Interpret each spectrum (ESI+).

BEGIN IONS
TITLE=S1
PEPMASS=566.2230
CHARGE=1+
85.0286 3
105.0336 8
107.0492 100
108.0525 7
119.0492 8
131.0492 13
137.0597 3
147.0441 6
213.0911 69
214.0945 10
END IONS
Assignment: Formula: undetermined. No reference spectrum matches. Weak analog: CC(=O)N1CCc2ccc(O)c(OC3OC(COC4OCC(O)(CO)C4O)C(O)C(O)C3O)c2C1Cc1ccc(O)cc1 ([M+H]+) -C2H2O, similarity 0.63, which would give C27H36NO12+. Retention time: 203 s.

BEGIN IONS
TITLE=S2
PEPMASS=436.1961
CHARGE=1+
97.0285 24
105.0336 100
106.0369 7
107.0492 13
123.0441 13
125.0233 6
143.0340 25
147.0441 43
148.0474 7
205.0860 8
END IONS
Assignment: Ion formula probably C22H30NO8+. Retention time: 203 s.

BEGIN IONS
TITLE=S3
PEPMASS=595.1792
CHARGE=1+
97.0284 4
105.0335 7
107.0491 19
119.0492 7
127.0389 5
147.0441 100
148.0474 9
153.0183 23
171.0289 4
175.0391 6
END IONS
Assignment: Assigned ions: 153.0183 C7H5O4+, 107.0491 C7H7O+, 105.0335 C7H5O+. Ion formula probably C31H31O12+. Retention time: 203 s.

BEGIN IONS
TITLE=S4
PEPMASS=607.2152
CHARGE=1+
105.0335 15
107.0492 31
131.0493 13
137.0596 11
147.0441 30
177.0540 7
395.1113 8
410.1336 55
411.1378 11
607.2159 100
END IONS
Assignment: Likely formula C31H36O11 ([M+Na]+, ion C31H36NaO11+). A better scan would help confirm this. Retention time: 209 s.
Possible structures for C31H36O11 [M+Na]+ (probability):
buddlenol B, COc1cc(C(O)C(CO)Oc2c(OC)cc(C3Oc4c(OC)cc(C=CCO)cc4C3CO)cc2OC)ccc1O (0.20)
Hedyotol C, COc1cc(C(O)C(CO)Oc2c(OC)cc(C3OCC4C(c5ccc(O)c(OC)c5)OCC34)cc2OC)ccc1O (0.19)
other (0.61)

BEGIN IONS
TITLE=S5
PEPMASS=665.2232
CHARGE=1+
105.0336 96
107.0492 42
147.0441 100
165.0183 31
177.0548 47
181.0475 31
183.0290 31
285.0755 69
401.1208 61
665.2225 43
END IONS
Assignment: Formula: undetermined. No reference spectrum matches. Retention time: 215 s.

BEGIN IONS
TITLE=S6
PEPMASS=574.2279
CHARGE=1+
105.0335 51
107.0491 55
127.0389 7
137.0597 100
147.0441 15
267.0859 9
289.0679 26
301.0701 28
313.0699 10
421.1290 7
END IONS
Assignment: Likely formula C29H32O11 ([M+NH4]+, ion C29H36NO11+). A better scan would help confirm this. Retention time: 215 s.
Possible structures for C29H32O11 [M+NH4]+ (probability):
SP(8-8)S, COc1cc(C(O)C2COC(c3cc(OC)c(O)c(OC)c3)C2COC(=O)c2ccc(O)cc2)cc(OC)c1O (0.20)
other (0.80)

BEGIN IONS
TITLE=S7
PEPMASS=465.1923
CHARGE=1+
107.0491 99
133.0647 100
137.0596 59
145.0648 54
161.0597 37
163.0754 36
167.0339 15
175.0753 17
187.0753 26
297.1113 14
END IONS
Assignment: Ranked ion formulas (unconfirmed): C27H29O7+ (94% of fragment height). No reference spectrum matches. Retention time: 218 s.

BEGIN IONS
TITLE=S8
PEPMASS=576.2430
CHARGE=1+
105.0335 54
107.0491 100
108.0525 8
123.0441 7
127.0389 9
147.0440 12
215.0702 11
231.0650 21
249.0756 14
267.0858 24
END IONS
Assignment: Ion formula probably C29H38NO11+. Retention time: 220 s.

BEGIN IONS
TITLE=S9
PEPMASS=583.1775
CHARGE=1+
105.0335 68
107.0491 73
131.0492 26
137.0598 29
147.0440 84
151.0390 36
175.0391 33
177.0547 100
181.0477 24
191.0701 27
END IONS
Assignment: Ranked ion formulas (unconfirmed): C28H32NaO12+ (97% of fragment height). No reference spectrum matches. Retention time: 224 s.

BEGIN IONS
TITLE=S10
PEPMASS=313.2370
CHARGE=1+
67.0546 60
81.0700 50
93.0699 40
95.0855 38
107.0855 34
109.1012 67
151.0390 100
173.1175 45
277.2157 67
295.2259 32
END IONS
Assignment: Losses from the precursor: H2O to 295.2259, 2 H2O to 277.2157. Likely formula C18H32O4 ([M+H]+, ion C18H33O4+). Retention time: 228 s.

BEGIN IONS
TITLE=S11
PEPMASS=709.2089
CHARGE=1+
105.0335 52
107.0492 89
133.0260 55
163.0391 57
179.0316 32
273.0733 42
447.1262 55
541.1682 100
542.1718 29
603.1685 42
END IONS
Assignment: Ion formula probably C34H38NaO15+. Another ion of the same compound would help confirm this. Retention time: 233 s.

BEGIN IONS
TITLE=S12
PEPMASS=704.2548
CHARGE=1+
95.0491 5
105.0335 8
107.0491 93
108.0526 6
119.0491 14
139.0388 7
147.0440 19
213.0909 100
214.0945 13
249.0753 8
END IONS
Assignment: Ion formula probably C34H42NO15+. Retention time: 234 s.

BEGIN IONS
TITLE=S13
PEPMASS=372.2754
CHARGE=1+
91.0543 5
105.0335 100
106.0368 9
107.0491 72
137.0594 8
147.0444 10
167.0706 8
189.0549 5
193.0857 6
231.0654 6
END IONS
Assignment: Ranked ion formulas (unconfirmed): C20H38NO5+ (81% of fragment height). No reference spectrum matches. Retention time: 237 s.

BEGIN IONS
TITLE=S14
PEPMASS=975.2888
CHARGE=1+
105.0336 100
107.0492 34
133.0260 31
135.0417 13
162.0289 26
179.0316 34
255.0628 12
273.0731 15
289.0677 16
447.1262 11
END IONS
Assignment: Ion formula probably C47H52NaO21+. Retention time: 241 s.

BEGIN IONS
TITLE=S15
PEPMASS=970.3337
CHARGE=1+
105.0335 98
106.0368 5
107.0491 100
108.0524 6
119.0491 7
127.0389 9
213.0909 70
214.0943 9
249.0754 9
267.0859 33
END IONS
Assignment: Fragment formulas: 213.0909 C14H13O2+, 107.0491 C7H7O+, 105.0335 C7H5O+. Likely formula C47H52O21 ([M+NH4]+, ion C47H56NO21+). Retention time: 241 s.

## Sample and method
Sample origin: Mus musculus
Acquired on: Q Exactive
Study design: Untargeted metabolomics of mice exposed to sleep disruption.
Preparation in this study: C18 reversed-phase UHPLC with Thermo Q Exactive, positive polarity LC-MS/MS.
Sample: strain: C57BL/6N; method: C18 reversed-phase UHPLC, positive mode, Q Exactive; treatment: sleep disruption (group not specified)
Study: ONR MouseStudy
